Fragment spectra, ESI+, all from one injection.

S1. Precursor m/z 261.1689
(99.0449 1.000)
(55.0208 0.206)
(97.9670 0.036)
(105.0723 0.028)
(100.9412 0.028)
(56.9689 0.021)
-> Likely formula C13H24O5 ([M+H]+, ion C13H25O5+). Likely class: Carboxylic acids and derivatives. A better scan would help confirm this. Retention 296 s.
Possible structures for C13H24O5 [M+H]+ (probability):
- 2-[2-(2-butoxyethoxy)ethoxy]ethyl prop-2-enoate, C=CC(=O)OCCOCCOCCOCCCC, p=33%
- none of these, p=67%
Peak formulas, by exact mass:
- 99.0449: C5H7O2+

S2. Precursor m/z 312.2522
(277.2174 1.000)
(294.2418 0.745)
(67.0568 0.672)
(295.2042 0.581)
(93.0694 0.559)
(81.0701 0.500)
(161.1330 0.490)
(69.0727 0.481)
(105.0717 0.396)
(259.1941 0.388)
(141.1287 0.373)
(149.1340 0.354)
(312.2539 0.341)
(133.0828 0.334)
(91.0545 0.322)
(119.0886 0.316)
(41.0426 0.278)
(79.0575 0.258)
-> Ion formula C18H34NO3+; adduct and structure open. Retention 296 s.

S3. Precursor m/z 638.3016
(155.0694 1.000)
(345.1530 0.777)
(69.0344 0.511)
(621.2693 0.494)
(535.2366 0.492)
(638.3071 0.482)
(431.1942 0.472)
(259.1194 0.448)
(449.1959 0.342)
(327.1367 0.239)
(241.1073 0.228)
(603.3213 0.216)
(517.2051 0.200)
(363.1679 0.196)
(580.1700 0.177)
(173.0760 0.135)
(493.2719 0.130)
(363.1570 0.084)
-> [M+NH4]+ of C28H44O15; best candidate, uncertain: CC(O)CC(=O)OC(C)CC(=O)OC(C)CC(=O)OC(C)CC(=O)OC(C)CC(=O)OC(C)CC(=O)OC(C)CC(=O)O. Likely class: Carboxylic acids and derivatives. A better scan would help confirm this. Retention 298 s.
Possible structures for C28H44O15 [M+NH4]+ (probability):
- CC(O)CC(=O)OC(C)CC(=O)OC(C)CC(=O)OC(C)CC(=O)OC(C)CC(=O)OC(C)CC(=O)OC(C)CC(=O)O, p=70%
- none of these, p=30%
Peak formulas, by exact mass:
- 69.0344: C4H5O+
- 155.0694: C8H11O3+
- 241.1073: C12H17O5+
- 259.1194: C12H19O6+
- 327.1367: C23H19O2+
- 345.1530: C16H25O8+
- 363.1679: C16H27O9+
- 431.1942: C20H31O10+
- 535.2366: C24H39O13+
- 621.2693: C28H45O15+ (NH3 lost)
- 638.3071: C28H48NO15+ (precursor)

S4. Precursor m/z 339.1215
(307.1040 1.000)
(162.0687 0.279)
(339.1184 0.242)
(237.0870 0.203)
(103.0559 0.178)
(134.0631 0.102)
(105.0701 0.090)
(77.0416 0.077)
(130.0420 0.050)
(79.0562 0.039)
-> Ion formula C20H19O5+; adduct and structure open. A better scan would help confirm this. Retention 298 s.

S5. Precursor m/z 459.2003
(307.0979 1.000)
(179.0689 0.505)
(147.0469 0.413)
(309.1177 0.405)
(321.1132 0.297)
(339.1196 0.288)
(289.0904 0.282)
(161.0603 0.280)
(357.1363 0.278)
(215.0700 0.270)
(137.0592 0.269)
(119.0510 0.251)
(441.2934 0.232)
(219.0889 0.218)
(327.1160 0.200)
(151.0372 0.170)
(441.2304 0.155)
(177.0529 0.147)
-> Ion formula probably C25H31O8+. Another ion of the same compound would help confirm this. Retention 298 s.

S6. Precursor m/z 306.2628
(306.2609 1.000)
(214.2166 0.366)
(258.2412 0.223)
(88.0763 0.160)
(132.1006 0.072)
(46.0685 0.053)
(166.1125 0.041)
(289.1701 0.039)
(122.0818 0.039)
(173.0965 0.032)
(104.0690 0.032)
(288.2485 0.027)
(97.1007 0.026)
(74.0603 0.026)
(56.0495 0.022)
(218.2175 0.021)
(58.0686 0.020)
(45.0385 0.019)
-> Ion formula probably C16H36NO4+. Retention 299 s.
Possible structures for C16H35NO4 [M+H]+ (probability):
- 3-[decyl(2,3-dihydroxypropyl)amino]propane-1,2-diol, CCCCCCCCCCN(CC(O)CO)CC(O)CO, p=9%
- CCCCCCCCCC[N+]([O-])(CCO)CCOCCO (in silico), p=6%
- none of these, p=85%
Peak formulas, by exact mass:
- 56.0495: C3H6N+
- 74.0603: C3H8NO+
- 88.0763: C4H10NO+
- 97.1007: C7H13+
- 122.0818: C4H12NO3+
- 132.1006: C6H14NO2+
- 214.2166: C13H28NO+ (C3H8O3 lost)
- 258.2412: C15H32NO2+ (CH4O2 lost)
- 306.2609: C16H36NO4+ (precursor)

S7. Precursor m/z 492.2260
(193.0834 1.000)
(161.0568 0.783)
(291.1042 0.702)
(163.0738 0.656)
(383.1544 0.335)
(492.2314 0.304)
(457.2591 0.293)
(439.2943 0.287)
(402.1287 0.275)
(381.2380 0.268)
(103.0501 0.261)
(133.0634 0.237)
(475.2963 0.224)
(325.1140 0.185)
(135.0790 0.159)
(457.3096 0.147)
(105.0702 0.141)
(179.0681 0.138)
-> Ion formula C25H34NO9+; adduct and structure open. A better scan would help confirm this. Some main peaks are unassigned, so the spectrum may be mixed. Retention 300 s.

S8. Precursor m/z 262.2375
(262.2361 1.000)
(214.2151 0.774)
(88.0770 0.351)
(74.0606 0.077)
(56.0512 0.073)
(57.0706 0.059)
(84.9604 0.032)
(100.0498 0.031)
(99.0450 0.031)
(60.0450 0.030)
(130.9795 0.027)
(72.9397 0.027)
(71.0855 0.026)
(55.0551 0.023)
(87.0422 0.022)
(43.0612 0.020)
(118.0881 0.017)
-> Tentatively N,N-bis(2-hydroxyethyl)decan-1-amine oxide, CCCCCCCCCC[N+]([O-])(CCO)CCO or a related isomer (C14H31NO3, [M+H]+). Retention 302 s.
Possible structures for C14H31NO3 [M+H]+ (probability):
- N,N-bis(2-hydroxyethyl)decan-1-amine oxide, CCCCCCCCCC[N+]([O-])(CCO)CCO, p=62%
- none of these, p=38%
Peak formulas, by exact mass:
- 57.0706: C4H9+
- 74.0606: C3H8NO+
- 88.0770: C4H10NO+
- 214.2151: C13H28NO+ (CH4O2 lost)
- 262.2361: C14H32NO3+ (precursor)

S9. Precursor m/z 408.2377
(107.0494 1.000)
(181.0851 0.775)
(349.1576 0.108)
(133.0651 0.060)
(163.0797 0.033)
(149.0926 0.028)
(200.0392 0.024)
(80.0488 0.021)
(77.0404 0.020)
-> Ion formula probably C22H34NO6+. Retention 302 s.
Peak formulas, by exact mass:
- 107.0494: C7H7O+
- 133.0651: C9H9O+
- 181.0851: C10H13O3+

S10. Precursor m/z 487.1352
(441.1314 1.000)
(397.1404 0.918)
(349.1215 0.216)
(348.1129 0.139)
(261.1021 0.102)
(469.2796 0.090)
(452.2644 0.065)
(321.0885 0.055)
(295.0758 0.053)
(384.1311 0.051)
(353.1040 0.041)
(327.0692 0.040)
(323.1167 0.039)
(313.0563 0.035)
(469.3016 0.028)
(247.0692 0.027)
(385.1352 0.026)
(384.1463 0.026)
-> Mass differences fit CH2O2 to 441.1314. Formula candidates: C23H23N2O10+ 0.42; C24H27N2O5S2+ 0.21. Retention 303 s.

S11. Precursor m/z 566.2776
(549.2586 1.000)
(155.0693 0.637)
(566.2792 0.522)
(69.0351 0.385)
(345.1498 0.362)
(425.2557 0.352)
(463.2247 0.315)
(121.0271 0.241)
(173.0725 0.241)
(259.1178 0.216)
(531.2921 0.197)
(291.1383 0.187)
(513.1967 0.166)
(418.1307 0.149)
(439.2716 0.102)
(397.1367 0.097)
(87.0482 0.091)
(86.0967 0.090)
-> Ion formula C25H44NO13+; adduct and structure open. A better scan would help confirm this. Retention 303 s.
Peak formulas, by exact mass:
- 121.0271: C7H5O2+
- 155.0693: C8H11O3+
- 259.1178: C12H19O6+
- 291.1383: C20H19O2+
- 397.1367: C15H25O12+
- 425.2557: C23H37O7+
- 439.2716: C24H39O7+
- 549.2586: C25H41O13+ (NH3 lost)
- 566.2792: C25H44NO13+ (precursor)

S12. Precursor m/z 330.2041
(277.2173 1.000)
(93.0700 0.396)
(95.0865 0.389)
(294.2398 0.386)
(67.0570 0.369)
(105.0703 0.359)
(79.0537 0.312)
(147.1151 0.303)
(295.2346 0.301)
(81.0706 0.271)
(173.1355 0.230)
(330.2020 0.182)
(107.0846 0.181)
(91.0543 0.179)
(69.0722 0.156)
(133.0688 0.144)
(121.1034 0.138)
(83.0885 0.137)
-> Ion formula probably C18H29NNaO3+. Another ion of the same compound would help confirm this. Retention 304 s.
Peak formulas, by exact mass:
- 79.0537: C6H7+
- 81.0706: C6H9+
- 91.0543: C7H7+
- 93.0700: C7H9+
- 95.0865: C7H11+
- 105.0703: C8H9+
- 277.2173: C18H29O2+ (NNaO lost)
- 330.2020: C18H29NNaO3+ (precursor)

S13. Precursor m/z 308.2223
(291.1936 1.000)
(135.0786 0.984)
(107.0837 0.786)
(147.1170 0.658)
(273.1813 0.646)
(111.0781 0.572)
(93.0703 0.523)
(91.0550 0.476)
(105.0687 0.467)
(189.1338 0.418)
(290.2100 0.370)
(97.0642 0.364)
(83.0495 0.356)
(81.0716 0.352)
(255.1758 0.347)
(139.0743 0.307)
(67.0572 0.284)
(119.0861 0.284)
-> Mass differences fit H2O to 290.2100. Small ions: 147.1170 C11H15+, 119.0861 C9H11+, 93.0703 C7H9+, 91.0550 C7H7+. Commonly read as 91.0550 (benzyl or tropylium), though other structures fit. Retention 305 s.

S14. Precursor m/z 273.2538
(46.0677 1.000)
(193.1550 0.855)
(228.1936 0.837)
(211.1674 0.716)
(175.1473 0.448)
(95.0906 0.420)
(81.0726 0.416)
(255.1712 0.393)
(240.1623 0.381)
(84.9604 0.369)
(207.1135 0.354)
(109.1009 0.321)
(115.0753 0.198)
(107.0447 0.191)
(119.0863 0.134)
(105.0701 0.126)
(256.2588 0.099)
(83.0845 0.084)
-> Small ions: 83.0845 C6H11+. Retention 307 s.

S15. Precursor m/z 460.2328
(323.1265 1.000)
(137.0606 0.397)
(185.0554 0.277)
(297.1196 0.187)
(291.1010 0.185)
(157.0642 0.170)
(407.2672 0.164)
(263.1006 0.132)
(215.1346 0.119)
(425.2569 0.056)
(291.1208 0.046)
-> Ion formula C25H34NO7+; adduct and structure open. A better scan would help confirm this. Some main peaks are unassigned, so the spectrum may be mixed. Retention 307 s.

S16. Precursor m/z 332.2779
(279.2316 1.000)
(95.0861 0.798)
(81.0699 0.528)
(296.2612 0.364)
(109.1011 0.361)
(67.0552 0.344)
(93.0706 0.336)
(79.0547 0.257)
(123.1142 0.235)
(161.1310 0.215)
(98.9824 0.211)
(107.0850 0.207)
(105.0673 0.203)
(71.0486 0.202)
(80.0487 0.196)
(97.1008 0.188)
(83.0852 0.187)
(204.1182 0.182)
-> Ion formula probably C18H38NO4+. Retention 309 s.
Peak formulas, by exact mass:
- 67.0552: C5H7+
- 71.0486: C4H7O+
- 79.0547: C6H7+
- 81.0699: C6H9+
- 83.0852: C6H11+
- 93.0706: C7H9+
- 95.0861: C7H11+
- 97.1008: C7H13+
- 107.0850: C8H11+
- 109.1011: C8H13+
- 161.1310: C12H17+
- 279.2316: C18H31O2+ (2 H2O + NH3 lost)

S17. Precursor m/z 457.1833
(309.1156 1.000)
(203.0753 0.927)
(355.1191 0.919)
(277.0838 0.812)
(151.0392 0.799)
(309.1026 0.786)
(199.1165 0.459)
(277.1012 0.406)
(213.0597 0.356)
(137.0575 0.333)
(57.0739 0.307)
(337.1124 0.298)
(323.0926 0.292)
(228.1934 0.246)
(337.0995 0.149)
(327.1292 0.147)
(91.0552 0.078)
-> Ion formula probably C25H29O8+. A better scan would help confirm this. Retention 309 s.

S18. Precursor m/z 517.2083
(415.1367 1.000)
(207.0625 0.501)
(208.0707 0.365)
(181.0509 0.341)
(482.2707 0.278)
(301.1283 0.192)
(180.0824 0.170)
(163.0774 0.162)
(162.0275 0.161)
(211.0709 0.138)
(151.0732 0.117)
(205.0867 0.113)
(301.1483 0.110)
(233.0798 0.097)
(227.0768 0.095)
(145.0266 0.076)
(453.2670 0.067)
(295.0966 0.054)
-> Formula candidates: C22H38NaO10S+ 0.10. Retention 310 s.

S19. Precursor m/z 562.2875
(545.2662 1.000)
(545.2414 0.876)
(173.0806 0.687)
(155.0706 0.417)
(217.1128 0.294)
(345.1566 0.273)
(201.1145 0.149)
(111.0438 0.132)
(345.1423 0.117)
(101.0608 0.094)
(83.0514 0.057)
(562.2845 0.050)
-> Ion formula probably C26H44NO12+. Retention 312 s.

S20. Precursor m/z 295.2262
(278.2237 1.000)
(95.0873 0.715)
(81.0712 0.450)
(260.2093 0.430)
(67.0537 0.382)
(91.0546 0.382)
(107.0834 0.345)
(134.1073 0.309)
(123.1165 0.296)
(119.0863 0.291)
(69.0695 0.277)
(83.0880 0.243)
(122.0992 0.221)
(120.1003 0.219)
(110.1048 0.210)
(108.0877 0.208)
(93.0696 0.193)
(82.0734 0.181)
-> Small ions: 119.0863 C9H11+, 91.0546 C7H7+, 81.0712 C6H9+, 69.0695 C5H9+. Commonly read as 91.0546 (benzyl or tropylium), though other structures fit. Retention 312 s.

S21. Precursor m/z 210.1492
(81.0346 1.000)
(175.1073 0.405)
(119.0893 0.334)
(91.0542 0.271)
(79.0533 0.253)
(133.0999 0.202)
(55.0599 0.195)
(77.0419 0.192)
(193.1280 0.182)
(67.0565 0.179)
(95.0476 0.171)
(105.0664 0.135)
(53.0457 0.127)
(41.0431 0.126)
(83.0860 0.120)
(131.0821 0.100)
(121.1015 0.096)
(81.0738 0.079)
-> Ion formula C12H20NO2+; adduct and structure open. A better scan would help confirm this. Some main peaks are unassigned, so the spectrum may be mixed. Retention 313 s.

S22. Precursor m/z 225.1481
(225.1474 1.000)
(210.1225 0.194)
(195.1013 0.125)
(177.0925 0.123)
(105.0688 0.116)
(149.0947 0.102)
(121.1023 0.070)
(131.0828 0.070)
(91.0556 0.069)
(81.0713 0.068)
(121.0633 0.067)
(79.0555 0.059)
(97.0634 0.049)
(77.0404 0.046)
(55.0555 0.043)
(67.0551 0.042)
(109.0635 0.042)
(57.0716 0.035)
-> Likely formula C13H20O3 ([M+H]+, ion C13H21O3+). Retention 313 s.
Peak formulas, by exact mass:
- 55.0555: C4H7+
- 67.0551: C5H7+
- 79.0555: C6H7+
- 81.0713: C6H9+
- 91.0556: C7H7+
- 97.0634: C6H9O+
- 105.0688: C8H9+
- 109.0635: C7H9O+
- 121.0633: C8H9O+
- 121.1023: C9H13+
- 149.0947: C10H13O+ (C3H8O2 lost)
- 177.0925: C11H13O2+ (C2H8O lost)
- 195.1013: C11H15O3+ (C2H6 lost)
- 225.1474: C13H21O3+ (precursor)

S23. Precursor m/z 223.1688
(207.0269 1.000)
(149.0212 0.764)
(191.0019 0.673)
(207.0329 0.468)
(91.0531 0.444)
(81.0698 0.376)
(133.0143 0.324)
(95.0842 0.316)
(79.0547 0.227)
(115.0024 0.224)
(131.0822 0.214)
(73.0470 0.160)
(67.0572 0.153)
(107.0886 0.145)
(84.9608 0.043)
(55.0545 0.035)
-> Ion formula probably C14H23O2+. Some main peaks are unassigned, so the spectrum may be mixed. Retention 315 s.

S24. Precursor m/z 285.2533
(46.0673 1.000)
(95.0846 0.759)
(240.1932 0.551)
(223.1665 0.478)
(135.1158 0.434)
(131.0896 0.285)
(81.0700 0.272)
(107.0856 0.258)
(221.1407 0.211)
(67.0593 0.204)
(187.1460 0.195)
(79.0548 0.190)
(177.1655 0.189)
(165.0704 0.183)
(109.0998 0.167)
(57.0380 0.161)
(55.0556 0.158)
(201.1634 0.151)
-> Small ions: 107.0856 C8H11+, 81.0700 C6H9+, 79.0548 C6H7+, 55.0556 C4H7+. Retention 316 s.

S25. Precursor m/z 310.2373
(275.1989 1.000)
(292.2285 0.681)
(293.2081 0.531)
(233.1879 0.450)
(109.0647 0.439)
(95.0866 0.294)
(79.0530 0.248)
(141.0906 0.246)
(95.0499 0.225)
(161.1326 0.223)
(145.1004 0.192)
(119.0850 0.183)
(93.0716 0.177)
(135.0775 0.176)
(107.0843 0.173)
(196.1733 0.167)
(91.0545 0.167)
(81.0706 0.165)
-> Ion formula probably C18H32NO3+. Retention 317 s.
Peak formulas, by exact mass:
- 79.0530: C6H7+
- 81.0706: C6H9+
- 91.0545: C7H7+
- 95.0499: C6H7O+
- 95.0866: C7H11+
- 107.0843: C8H11+
- 109.0647: C7H9O+
- 119.0850: C9H11+
- 141.0906: C8H13O2+
- 145.1004: C11H13+
- 161.1326: C12H17+
- 233.1879: C16H25O+ (C2H7NO2 lost)
- 275.1989: C18H27O2+ (H2O + NH3 lost)
- 292.2285: C18H30NO2+ (H2O lost)

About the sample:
Source given for the study: unidentified soil organisms
Instrument: TripleTOF 5600
This injection: method: positive mode, TripleTOF 5600; material: soil
Project: Nitrogen deposition soil samples
Tags: untargeted soil metabolomics
